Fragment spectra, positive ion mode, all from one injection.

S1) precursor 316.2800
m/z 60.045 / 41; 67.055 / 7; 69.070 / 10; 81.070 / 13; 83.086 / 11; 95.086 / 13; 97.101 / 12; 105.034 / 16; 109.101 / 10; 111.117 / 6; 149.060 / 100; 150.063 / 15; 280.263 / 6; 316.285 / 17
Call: Fragments with one fitting formula: 111.117 C8H15+, 109.101 C8H13+, 97.101 C7H13+, 95.086 C7H11+, 83.086 C6H11+, 81.070 C6H9+, 69.070 C5H9+, 67.055 C5H7+, 60.045 C2H6NO+. No formula scored well. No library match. Retention time: 214 s.

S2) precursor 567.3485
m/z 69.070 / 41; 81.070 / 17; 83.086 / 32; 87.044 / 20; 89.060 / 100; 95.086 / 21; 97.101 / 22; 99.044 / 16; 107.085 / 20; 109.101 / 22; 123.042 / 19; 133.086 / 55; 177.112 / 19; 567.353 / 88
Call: Fragments with one fitting formula: 109.101 C8H13+, 107.085 C8H11+, 97.101 C7H13+, 95.086 C7H11+, 89.060 C4H9O2+, 87.044 C4H7O2+, 83.086 C6H11+, 81.070 C6H9+, 69.070 C5H9+. Commonly read as 89.060 (polyethylene glycol unit), though other structures fit. Ranked ion formulas (unconfirmed): C26H51N2O11+, score 0.11. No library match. Retention time: 214 s.

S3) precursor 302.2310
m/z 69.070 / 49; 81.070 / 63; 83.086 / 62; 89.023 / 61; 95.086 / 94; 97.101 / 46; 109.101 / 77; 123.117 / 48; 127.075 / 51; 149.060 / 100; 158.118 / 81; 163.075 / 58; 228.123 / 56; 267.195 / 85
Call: Mass differences fit H2O + NH3 to 267.195. Fragments with one fitting formula: 123.117 C9H15+, 109.101 C8H13+, 97.101 C7H13+, 95.086 C7H11+, 89.023 C3H5O3+, 83.086 C6H11+, 81.070 C6H9+, 69.070 C5H9+. Ranked ion formulas (unconfirmed): C16H32NO4+, score 0.36. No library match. Retention time: 215 s.

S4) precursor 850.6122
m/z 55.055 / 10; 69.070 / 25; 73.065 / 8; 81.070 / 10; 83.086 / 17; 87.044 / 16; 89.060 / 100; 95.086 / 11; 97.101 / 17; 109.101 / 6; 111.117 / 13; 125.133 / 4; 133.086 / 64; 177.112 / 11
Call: Tentatively CCCCCCCCCCCOCCOCCOCCOCCOCCOCCOCCOCCOCCOCCOCCOCCOCCOCCOCCO or a related isomer (C41H84O16, [M+NH4]+). Likely class: Organooxygen compounds. Retention time: 215 s.
Fragment ions: m/z 55.055 C4H7+ | m/z 69.070 C5H9+ | m/z 73.065 C4H9O+ | m/z 81.070 C6H9+ | m/z 83.086 C6H11+ | m/z 87.044 C4H7O2+ | m/z 89.060 C4H9O2+ | m/z 95.086 C7H11+ | m/z 97.101 C7H13+ | m/z 109.101 C8H13+ | m/z 111.117 C8H15+ | m/z 125.133 C9H17+ | m/z 133.086 C6H13O3+ | m/z 177.112 C8H17O4+
Candidates for C41H84O16 [M+NH4]+, with the chance of each: CCCCCCCCCCCOCCOCCOCCOCCOCCOCCOCCOCCOCCOCCOCCOCCOCCOCCOCCO: 0.40 | something else: 0.60

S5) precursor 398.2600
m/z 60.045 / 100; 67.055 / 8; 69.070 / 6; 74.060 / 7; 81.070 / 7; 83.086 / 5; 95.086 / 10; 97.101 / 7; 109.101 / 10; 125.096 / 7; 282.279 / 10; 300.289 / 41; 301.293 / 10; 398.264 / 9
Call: Fragments with one fitting formula: 109.101 C8H13+, 97.101 C7H13+, 95.086 C7H11+, 83.086 C6H11+, 81.070 C6H9+, 74.060 C3H8NO+, 69.070 C5H9+, 67.055 C5H7+, 60.045 C2H6NO+. No formula scored well. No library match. Retention time: 215 s.

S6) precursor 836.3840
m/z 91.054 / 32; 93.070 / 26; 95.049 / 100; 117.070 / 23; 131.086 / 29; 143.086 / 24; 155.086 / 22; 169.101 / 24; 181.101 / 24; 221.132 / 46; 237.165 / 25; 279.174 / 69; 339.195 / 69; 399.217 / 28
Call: Fragments with one fitting formula: 169.101 C13H13+, 155.086 C12H11+, 143.086 C11H11+, 131.086 C10H11+, 117.070 C9H9+, 93.070 C7H9+, 91.054 C7H7+. Commonly read as 91.054 (benzyl or tropylium), though other structures fit. No formula scored well. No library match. Retention time: 216 s.

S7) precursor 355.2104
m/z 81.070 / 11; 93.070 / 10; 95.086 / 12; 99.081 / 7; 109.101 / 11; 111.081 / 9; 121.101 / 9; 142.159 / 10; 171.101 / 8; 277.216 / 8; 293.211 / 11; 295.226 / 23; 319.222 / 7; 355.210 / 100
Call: Best ion formula, uncertain: C19H31O6+. Another ion of the same compound would help confirm this. Retention time: 217 s.
Fragment ions: m/z 81.070 C6H9+ | m/z 93.070 C7H9+ | m/z 95.086 C7H11+ | m/z 99.081 C6H11O+ | m/z 109.101 C8H13+ | m/z 111.081 C7H11O+ | m/z 121.101 C9H13+ | m/z 171.101 C9H15O3+ | m/z 277.216 C18H29O2+ (CH2O4 lost) | m/z 293.211 C18H29O3+ (CH2O3 lost) | m/z 355.210 C19H31O6+ (precursor)

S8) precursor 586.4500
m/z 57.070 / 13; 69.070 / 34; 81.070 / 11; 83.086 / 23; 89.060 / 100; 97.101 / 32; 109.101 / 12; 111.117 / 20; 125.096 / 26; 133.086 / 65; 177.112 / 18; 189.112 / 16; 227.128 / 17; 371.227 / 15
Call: Tentatively CCCCCCCCCCCOCCOCCOCCOCCOCCOCCOCCOCCOCCO or a related isomer (C29H60O10, [M+NH4]+). Retention time: 219 s.
Fragment ions: m/z 57.070 C4H9+ | m/z 69.070 C5H9+ | m/z 81.070 C6H9+ | m/z 83.086 C6H11+ | m/z 89.060 C4H9O2+ | m/z 97.101 C7H13+ | m/z 109.101 C8H13+ | m/z 111.117 C8H15+ | m/z 125.096 C8H13O+ | m/z 133.086 C6H13O3+ | m/z 177.112 C8H17O4+ | m/z 189.112 C9H17O4+ | m/z 227.128 C12H19O4+ | m/z 371.227 C16H35O9+
Candidates for C29H60O10 [M+NH4]+, with the chance of each: CCCCCCCCCCCC(O)COCCOCCOCCOCCOCCOCCOCCOCCO (in silico): 0.11 | CCCCCCCCCCCOCCOCCOCCOCCOCCOCCOCCOCCOCCO: 0.05 | something else: 0.84

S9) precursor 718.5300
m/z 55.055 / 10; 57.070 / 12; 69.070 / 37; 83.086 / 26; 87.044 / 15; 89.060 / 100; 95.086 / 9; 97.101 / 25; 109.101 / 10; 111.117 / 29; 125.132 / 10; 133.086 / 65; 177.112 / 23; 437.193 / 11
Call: Tentatively CCCCCCCCCCCOCCOCCOCCOCCOCCOCCOCCOCCOCCOCCOCCOCCO or a related isomer (C35H72O13, [M+NH4]+). Retention time: 220 s.
Fragment ions: m/z 55.055 C4H7+ | m/z 57.070 C4H9+ | m/z 69.070 C5H9+ | m/z 83.086 C6H11+ | m/z 87.044 C4H7O2+ | m/z 89.060 C4H9O2+ | m/z 95.086 C7H11+ | m/z 97.101 C7H13+ | m/z 109.101 C8H13+ | m/z 111.117 C8H15+ | m/z 125.132 C9H17+ | m/z 133.086 C6H13O3+ | m/z 177.112 C8H17O4+
Candidates for C35H72O13 [M+NH4]+, with the chance of each: CCCCCCCCCCCOCCOCCOCCOCCOCCOCCOCCOCCOCCOCCOCCOCCO: 0.24 | something else: 0.76

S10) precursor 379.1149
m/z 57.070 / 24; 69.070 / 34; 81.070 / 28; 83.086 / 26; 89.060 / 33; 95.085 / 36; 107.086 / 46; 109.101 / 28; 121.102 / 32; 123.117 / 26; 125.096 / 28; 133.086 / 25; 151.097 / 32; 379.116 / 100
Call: Likely formula C20H20O6 ([M+Na]+, ion C20H20NaO6+). Retention time: 220 s.
Fragment ions: m/z 57.070 C4H9+ | m/z 69.070 C5H9+ | m/z 81.070 C6H9+ | m/z 83.086 C6H11+ | m/z 89.060 C4H9O2+ | m/z 95.085 C7H11+ | m/z 107.086 C8H11+ | m/z 109.101 C8H13+ | m/z 121.102 C9H13+ | m/z 123.117 C9H15+ | m/z 125.096 C8H13O+ | m/z 133.086 C6H13O3+ | m/z 379.116 C20H20NaO6+ (precursor)
Candidates for C20H20O6 [M+Na]+, with the chance of each: Pluviatilol, COc1cc(C2OCC3C(c4ccc5c(c4)OCO5)OCC23)ccc1O: 0.14 | something else: 0.86

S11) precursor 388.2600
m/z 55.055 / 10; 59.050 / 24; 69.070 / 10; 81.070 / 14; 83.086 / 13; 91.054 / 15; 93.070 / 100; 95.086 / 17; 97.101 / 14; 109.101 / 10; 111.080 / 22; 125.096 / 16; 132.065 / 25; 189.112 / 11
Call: Fragments with one fitting formula: 132.065 C5H10NO3+, 109.101 C8H13+, 97.101 C7H13+, 95.086 C7H11+, 93.070 C7H9+, 91.054 C7H7+, 83.086 C6H11+, 81.070 C6H9+, 69.070 C5H9+, 59.050 C3H7O+, 55.055 C4H7+. Ranked ion formulas (unconfirmed): C22H34N3O3+, score 0.15; C20H39NO4P+, score 0.12. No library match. Retention time: 223 s.

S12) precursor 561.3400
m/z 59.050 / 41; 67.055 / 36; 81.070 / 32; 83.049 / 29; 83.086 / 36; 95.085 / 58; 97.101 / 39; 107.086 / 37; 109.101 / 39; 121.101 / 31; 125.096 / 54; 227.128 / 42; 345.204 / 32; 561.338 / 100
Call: Best ion formula, uncertain: C30H50NaO8+. This spectrum alone may not be enough to confirm it. Retention time: 224 s.
Fragment ions: m/z 59.050 C3H7O+ | m/z 67.055 C5H7+ | m/z 81.070 C6H9+ | m/z 83.049 C5H7O+ | m/z 83.086 C6H11+ | m/z 95.085 C7H11+ | m/z 97.101 C7H13+ | m/z 107.086 C8H11+ | m/z 109.101 C8H13+ | m/z 121.101 C9H13+ | m/z 125.096 C8H13O+ | m/z 227.128 C12H19O4+ | m/z 561.338 C30H50NaO8+ (precursor)

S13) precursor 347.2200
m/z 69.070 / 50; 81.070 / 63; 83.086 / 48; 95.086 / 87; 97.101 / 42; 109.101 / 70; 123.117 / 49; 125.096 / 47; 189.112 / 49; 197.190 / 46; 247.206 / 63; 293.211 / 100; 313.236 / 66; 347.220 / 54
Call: Likely formula C19H32O4 ([M+Na]+, ion C19H32NaO4+). A better scan would help confirm this. Retention time: 224 s.
Fragment ions: m/z 69.070 C5H9+ | m/z 81.070 C6H9+ | m/z 83.086 C6H11+ | m/z 95.086 C7H11+ | m/z 97.101 C7H13+ | m/z 109.101 C8H13+ | m/z 123.117 C9H15+ | m/z 125.096 C8H13O+ | m/z 189.112 C9H17O4+ | m/z 197.190 C13H25O+ | m/z 247.206 C17H27O+ | m/z 347.220 C19H32NaO4+ (precursor)

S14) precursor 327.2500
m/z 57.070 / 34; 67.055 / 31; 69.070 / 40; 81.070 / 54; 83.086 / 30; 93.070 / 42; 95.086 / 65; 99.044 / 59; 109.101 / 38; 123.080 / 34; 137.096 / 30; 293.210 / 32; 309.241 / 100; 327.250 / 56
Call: Fragments with one fitting formula: 109.101 C8H13+, 95.086 C7H11+, 93.070 C7H9+, 83.086 C6H11+, 81.070 C6H9+, 69.070 C5H9+, 67.055 C5H7+, 57.070 C4H9+. Ranked ion formulas (unconfirmed): C17H36NaO4+, score 0.17. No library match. Retention time: 224 s.

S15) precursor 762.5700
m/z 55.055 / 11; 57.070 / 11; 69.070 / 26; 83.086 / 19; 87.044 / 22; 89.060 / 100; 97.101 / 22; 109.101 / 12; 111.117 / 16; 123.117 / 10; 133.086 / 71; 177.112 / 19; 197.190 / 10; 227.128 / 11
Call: Fragments with one fitting formula: 123.117 C9H15+, 111.117 C8H15+, 109.101 C8H13+, 97.101 C7H13+, 89.060 C4H9O2+, 87.044 C4H7O2+, 83.086 C6H11+, 69.070 C5H9+, 57.070 C4H9+, 55.055 C4H7+. Commonly read as 89.060 (polyethylene glycol unit), though other structures fit. No formula scored well. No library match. Retention time: 224 s.

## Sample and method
Source: Homo sapiens
Instrument: Q Exactive
Material: oral cavity swab
Time: day 7
Extract: ethanol-water (9:1)
Method: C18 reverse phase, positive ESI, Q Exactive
